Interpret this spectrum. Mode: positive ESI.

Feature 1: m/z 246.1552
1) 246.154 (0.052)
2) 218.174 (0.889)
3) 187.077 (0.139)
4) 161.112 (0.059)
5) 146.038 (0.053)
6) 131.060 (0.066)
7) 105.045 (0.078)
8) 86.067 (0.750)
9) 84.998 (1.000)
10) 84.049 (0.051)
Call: No annotation. It comes off at 1.5 min.

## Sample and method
Study organism: Several mushrooms species
Mass spectrometer: impact HD
Study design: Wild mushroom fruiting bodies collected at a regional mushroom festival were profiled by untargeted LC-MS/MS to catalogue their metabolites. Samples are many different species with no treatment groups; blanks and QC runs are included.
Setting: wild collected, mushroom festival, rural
Material: mushroom fruiting body tissue
Extract: methanol
Data set: Mount Pisgah Mushrooms 2019 Samples
